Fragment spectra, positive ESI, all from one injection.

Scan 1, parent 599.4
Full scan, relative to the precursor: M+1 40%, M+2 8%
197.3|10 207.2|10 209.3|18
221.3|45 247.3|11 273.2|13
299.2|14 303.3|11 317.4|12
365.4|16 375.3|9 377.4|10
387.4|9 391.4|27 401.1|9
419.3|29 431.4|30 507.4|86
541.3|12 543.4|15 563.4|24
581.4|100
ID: Ion formula probably C40H55O4+. This spectrum alone may not be enough to confirm it. Elutes at 54.0 min. Collision energy 35.

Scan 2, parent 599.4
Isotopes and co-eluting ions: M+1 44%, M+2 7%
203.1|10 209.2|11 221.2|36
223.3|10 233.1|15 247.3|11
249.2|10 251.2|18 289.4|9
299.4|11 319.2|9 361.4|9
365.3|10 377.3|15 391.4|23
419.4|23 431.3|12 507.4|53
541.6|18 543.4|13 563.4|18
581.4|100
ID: Ion formula probably C40H55O4+. This spectrum alone may not be enough to confirm it. Elutes at 54.0 min. Collision energy 35.

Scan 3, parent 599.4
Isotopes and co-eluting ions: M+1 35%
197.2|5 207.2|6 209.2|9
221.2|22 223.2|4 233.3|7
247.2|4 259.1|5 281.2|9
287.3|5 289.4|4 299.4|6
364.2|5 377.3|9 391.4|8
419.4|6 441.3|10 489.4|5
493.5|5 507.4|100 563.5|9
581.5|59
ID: Ion formula probably C40H55O4+. This spectrum alone may not be enough to confirm it. Elutes at 53.8 min. Collision energy 35.

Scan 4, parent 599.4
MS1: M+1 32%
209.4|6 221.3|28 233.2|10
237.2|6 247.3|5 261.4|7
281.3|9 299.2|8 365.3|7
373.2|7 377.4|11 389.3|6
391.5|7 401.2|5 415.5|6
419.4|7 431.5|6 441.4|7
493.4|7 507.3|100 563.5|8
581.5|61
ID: Ion formula probably C40H55O4+. This spectrum alone may not be enough to confirm it. Elutes at 53.7 min. Collision energy 35.

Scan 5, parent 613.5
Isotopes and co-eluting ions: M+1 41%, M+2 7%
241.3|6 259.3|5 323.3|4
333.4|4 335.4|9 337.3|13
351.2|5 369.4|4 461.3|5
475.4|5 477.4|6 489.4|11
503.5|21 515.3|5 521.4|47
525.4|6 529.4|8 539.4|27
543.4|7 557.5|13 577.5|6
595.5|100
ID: Ion formula probably C39H65O5+. This spectrum alone may not be enough to confirm it. Elutes at 53.9 min. Collision energy 35.

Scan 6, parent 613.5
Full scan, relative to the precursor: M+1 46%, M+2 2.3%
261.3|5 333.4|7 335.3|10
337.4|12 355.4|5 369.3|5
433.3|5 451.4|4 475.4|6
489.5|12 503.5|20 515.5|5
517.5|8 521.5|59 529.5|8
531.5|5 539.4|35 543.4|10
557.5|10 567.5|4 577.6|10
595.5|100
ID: Ion formula probably C39H65O5+. This spectrum alone may not be enough to confirm it. Elutes at 54.0 min. Collision energy 35.

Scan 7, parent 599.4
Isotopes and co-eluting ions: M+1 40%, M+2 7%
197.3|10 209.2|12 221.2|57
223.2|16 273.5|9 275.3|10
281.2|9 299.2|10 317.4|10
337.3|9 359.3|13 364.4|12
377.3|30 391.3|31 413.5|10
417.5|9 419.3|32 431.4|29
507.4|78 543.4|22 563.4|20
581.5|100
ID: Ion formula probably C40H55O4+. This spectrum alone may not be enough to confirm it. Elutes at 54.0 min. Collision energy 35.

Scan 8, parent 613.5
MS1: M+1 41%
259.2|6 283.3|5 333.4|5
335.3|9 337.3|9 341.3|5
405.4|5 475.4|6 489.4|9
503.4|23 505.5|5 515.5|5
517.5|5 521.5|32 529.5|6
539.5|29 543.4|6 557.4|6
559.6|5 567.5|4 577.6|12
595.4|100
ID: Ion formula probably C39H65O5+. This spectrum alone may not be enough to confirm it. Elutes at 54.0 min. Collision energy 35.

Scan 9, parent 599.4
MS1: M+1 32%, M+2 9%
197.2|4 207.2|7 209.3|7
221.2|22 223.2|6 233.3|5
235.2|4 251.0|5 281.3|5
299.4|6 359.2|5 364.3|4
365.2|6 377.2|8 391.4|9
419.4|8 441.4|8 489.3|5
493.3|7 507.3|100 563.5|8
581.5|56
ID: Ion formula probably C40H55O4+. This spectrum alone may not be enough to confirm it. Elutes at 53.8 min. Collision energy 35.

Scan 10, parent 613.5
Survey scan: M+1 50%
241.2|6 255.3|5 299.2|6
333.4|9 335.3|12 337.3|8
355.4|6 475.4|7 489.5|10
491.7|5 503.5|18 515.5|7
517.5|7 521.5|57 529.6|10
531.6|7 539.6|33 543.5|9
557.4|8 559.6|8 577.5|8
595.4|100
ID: Ion formula probably C39H65O5+. This spectrum alone may not be enough to confirm it. Elutes at 54.2 min. Collision energy 35.

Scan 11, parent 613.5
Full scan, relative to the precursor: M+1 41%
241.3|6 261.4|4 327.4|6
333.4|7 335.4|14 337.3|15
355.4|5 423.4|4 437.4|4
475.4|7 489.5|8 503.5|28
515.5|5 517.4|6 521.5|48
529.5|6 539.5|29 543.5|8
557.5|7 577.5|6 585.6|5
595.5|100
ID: Ion formula probably C39H65O5+. This spectrum alone may not be enough to confirm it. Elutes at 54.1 min. Collision energy 35.

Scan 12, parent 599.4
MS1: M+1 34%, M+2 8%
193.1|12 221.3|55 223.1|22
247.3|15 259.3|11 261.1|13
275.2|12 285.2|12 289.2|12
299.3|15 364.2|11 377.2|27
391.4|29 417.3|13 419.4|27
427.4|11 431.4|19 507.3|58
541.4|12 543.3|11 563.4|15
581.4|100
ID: Ion formula probably C40H55O4+. This spectrum alone may not be enough to confirm it. Elutes at 54.0 min. Collision energy 35.

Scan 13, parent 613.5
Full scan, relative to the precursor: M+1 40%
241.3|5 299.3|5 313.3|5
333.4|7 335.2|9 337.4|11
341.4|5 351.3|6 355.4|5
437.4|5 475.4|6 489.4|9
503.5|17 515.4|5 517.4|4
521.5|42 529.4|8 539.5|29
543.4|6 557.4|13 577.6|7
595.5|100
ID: Ion formula probably C39H65O5+. This spectrum alone may not be enough to confirm it. Elutes at 53.9 min. Collision energy 35.

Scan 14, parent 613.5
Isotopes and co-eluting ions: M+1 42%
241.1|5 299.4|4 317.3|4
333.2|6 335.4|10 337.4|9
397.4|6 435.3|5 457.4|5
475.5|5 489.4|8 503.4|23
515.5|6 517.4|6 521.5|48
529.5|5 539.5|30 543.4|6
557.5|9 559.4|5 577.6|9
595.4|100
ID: Ion formula probably C39H65O5+. This spectrum alone may not be enough to confirm it. Elutes at 54.1 min. Collision energy 35.

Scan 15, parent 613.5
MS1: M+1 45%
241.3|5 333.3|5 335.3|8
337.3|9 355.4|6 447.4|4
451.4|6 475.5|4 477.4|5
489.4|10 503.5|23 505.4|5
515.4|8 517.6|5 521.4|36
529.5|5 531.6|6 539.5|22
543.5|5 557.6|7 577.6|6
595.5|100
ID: Ion formula probably C39H65O5+. This spectrum alone may not be enough to confirm it. Elutes at 54.1 min. Collision energy 35.

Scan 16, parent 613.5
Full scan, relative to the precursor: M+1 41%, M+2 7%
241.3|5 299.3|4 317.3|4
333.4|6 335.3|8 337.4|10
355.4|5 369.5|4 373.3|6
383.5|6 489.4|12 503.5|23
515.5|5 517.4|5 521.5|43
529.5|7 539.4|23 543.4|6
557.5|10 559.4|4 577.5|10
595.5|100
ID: Ion formula probably C39H65O5+. This spectrum alone may not be enough to confirm it. Elutes at 53.9 min. Collision energy 35.

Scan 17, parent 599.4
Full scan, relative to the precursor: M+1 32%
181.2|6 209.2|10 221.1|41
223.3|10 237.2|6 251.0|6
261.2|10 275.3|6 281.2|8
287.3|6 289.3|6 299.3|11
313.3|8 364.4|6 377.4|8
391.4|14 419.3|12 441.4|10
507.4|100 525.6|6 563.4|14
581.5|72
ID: Ion formula probably C40H55O4+. This spectrum alone may not be enough to confirm it. Elutes at 53.9 min. Collision energy 35.

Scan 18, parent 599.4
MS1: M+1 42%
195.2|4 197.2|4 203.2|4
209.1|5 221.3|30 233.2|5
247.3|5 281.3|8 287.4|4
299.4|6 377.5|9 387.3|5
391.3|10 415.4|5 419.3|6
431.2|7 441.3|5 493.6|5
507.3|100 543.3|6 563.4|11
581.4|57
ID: Ion formula probably C40H55O4+. This spectrum alone may not be enough to confirm it. Elutes at 53.8 min. Collision energy 35.

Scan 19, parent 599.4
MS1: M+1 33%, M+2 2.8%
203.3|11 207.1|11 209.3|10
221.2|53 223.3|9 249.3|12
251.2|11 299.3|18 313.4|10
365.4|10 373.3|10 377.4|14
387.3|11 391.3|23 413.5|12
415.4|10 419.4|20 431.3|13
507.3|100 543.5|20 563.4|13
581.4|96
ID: Ion formula probably C40H55O4+. This spectrum alone may not be enough to confirm it. Elutes at 53.9 min. Collision energy 35.

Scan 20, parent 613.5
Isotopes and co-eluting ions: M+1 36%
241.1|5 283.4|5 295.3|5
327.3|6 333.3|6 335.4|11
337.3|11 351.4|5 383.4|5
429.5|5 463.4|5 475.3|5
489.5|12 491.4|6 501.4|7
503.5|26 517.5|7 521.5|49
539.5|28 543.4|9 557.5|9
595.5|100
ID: Ion formula probably C39H65O5+. This spectrum alone may not be enough to confirm it. Elutes at 54.2 min. Collision energy 35.

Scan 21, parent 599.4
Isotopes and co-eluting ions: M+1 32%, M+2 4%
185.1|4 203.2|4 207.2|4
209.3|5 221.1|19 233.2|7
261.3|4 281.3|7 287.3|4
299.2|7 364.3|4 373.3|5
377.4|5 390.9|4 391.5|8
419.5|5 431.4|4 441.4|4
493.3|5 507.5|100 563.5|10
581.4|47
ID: Ion formula probably C40H55O4+. This spectrum alone may not be enough to confirm it. Elutes at 53.8 min. Collision energy 35.

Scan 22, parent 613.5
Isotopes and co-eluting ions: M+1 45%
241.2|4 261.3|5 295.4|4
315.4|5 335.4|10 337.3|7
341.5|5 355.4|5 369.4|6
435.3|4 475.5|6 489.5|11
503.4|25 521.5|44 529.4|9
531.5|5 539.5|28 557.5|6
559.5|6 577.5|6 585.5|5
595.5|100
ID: Ion formula probably C39H65O5+. This spectrum alone may not be enough to confirm it. Confidence 0.65. Elutes at 53.9 min. Collision energy 35.

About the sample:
Study: Comparison of leaf metabolites among spinach varieties 2
Repository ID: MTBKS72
